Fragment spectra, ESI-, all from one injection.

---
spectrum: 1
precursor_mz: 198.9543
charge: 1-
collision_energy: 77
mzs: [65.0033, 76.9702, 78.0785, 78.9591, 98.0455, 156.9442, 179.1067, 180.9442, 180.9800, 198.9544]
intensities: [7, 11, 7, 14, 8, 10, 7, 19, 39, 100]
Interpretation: Reads as inorganic or metal-containing ion. It comes off at 615 s.

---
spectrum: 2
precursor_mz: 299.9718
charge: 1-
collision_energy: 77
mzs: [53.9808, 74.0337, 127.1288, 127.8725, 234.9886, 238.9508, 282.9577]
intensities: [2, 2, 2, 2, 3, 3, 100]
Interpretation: Reads as inorganic or metal-containing ion. It comes off at 617 s.

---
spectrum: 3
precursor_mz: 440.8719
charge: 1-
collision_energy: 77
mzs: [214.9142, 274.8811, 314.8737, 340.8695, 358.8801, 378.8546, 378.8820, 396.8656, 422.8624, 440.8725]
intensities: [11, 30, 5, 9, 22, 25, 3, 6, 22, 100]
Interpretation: Reads as inorganic or metal-containing ion. It comes off at 618 s.

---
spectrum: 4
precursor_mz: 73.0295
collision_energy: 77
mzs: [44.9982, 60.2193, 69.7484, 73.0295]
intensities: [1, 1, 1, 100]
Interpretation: The ion is C3H5O2-. A better scan would help confirm this. It comes off at 619 s.

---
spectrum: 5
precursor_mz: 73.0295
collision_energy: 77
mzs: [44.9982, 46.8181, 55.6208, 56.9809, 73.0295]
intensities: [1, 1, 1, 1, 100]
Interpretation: The ion is C3H5O2-. It comes off at 614 s.

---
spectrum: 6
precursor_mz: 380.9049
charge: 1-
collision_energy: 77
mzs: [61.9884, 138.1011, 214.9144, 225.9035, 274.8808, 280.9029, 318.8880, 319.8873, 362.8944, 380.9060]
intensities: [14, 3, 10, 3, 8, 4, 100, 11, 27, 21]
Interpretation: Reads as inorganic or metal-containing ion. It comes off at 621 s.

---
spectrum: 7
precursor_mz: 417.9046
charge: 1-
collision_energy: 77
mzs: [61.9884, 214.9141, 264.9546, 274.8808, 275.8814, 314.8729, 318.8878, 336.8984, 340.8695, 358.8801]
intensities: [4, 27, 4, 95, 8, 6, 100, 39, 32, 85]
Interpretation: Reads as inorganic or metal-containing ion. It comes off at 613 s.

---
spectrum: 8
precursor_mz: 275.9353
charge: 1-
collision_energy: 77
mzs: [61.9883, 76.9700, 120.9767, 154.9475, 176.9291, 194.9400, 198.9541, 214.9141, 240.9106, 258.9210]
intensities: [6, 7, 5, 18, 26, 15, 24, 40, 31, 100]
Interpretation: Reads as inorganic or metal-containing ion. It comes off at 612 s.

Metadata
Organism: Mus musculus
Acquired on: Thermo orbitrap exploris 240
Preparation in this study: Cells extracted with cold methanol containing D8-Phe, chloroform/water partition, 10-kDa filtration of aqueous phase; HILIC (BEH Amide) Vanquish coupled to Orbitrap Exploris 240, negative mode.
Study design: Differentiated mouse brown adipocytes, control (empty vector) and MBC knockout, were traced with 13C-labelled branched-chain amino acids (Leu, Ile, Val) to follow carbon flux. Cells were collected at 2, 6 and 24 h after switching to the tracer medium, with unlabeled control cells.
Material: differentiated brown adipocytes
Treatment: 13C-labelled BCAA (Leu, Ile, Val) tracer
Time: 24 h
Genotype: MBC knockout
Study: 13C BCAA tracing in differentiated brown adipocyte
